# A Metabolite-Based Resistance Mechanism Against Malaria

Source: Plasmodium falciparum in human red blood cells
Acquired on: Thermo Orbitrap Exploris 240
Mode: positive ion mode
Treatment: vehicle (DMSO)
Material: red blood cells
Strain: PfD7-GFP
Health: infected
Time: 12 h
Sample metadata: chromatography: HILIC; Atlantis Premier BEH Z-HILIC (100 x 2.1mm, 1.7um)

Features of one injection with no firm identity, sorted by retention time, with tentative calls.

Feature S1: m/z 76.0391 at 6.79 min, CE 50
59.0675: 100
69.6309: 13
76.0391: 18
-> Ion formula probably C2H6NO2+. A better scan would help confirm this. The spectrum may be mixed.

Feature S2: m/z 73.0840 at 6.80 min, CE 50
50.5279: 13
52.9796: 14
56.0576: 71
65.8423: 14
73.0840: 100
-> Ion formula C4H10N+; adduct and structure open. What was isolated is the M+1 isotope of that ion.

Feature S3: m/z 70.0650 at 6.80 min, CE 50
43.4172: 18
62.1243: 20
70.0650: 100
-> Ion formula probably C4H8N+. Possibly formed in the source.

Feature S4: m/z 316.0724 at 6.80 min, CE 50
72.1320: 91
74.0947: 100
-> Ion formula probably C10H19KN3O4S+. Another ion of the same compound would help confirm this. Much of the strong signal is not assigned to this ion.

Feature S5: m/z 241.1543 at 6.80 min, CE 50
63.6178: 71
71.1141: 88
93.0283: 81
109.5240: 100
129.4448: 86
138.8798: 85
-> Ion formula probably C12H21N2O3+. A better scan would help confirm this. Much of the strong signal is not assigned to this ion.

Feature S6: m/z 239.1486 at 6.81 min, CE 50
83.0023: 33
89.0597: 100 (C4H9O2+)
133.0860: 46 (C6H13O3+)
203.3987: 40
-> C10H23O6+; most likely C10H22O6 as [M+H]+. No structure assigned. (p = 0.74).
Structure candidates for C10H22O6 [M+H]+, most likely first: 46% pentaethylene glycol, OCCOCCOCCOCCOCCO; 54% other

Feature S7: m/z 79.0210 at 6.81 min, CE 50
47.6135: 6
57.1456: 5
61.0105: 11 (C2H5S+)
62.0184: 7
63.9976: 26
79.0211: 100 (precursor)
-> [M+H]+ of C2H6OS: Dimethyl sulfoxide, C[S+](C)[O-]. (p = 0.90).
Structure candidates for C2H6OS [M+H]+, most likely first: 90% Dimethyl sulfoxide, C[S+](C)[O-]; 10% other

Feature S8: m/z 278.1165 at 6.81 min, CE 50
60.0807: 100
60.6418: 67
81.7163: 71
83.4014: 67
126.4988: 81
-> Ion formula probably C10H20N3O4S+. A better scan would help confirm this. Much of the strong signal is not assigned to this ion.

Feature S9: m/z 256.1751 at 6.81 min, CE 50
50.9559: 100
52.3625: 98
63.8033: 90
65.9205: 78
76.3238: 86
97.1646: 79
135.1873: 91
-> Ion formula C10H26NO6+; adduct and structure open. Another ion of the same compound would help confirm this. Much of the strong signal is not assigned to this ion.

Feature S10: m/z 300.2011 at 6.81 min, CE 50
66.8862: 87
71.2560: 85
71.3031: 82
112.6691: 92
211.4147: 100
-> Ion formula probably C12H30NO7+. Another ion of the same compound would help confirm this. Much of the strong signal is not assigned to this ion.

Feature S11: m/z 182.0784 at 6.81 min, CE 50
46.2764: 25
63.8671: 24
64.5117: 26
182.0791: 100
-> Ion formula C7H13NNaO3+; adduct and structure open. A better scan would help confirm this.

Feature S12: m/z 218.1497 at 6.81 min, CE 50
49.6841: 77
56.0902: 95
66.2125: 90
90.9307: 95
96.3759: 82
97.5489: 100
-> Ion formula probably C9H20N3O3+. A better scan would help confirm this. Much of the strong signal is not assigned to this ion.

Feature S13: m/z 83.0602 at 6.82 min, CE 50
41.3349: 3
42.0338: 100 (C2H4N+)
44.6580: 3
66.0066: 2
67.4479: 3
83.0603: 15 (precursor)
-> Ion formula C4H7N2+; adduct and structure open. A better scan would help confirm this. (p = 0.98)

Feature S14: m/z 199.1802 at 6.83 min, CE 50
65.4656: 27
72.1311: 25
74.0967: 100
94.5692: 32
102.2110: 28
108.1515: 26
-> Ion formula C11H23N2O+; adduct and structure open. A better scan would help confirm this. Much of the strong signal is not assigned to this ion.

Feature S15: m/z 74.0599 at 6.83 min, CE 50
46.0651: 100 (C2H8N+)
56.0493: 11 (C3H6N+)
56.9641: 4
57.0335: 4 (C3H5O+)
74.0600: 17 (precursor)
-> C3H8NO+; most likely C3H7NO as [M+H]+. No structure assigned. Class: Carboxylic acids and derivatives. (p = 0.98) The spectrum may be mixed.
Structure candidates for C3H7NO [M+H]+, most likely first: 49% Dimethylformamide, CN(C)C=O; 3% N-Methylacetamide, CNC(C)=O; 48% other

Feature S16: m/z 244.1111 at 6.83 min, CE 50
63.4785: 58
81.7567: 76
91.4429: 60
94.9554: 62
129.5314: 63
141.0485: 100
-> Ion formula probably C10H18N3O2S+. A better scan would help confirm this. Much of the strong signal is not assigned to this ion.

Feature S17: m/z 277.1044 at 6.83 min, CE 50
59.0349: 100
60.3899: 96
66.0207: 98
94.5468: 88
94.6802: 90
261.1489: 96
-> Ion formula C10H22KO6+; adduct and structure open. Another ion of the same compound would help confirm this. Much of the strong signal is not assigned to this ion.

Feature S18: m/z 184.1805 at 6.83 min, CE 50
48.9567: 86
58.0650: 95 (C3H8N+)
72.0806: 100 (C4H10N+)
100.8969: 87
-> C10H22N3+; most likely C10H21N3 as [M+H]+. No structure assigned. (p = 0.80).
Structure candidates for C10H21N3 [M+H]+, most likely first: 10% 3-(butyliminomethylideneamino)-N,N-dimethylpropan-1-amine, CCCCN=C=NCCCN(C)C; 90% other

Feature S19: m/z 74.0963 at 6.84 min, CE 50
46.0651: 11 (C2H8N+)
56.0494: 1
57.0698: 1 (C4H9+)
74.0964: 100 (precursor)
-> Ion formula C4H12N+; adduct and structure open. Class: Organonitrogen compounds. (p = 1.00)
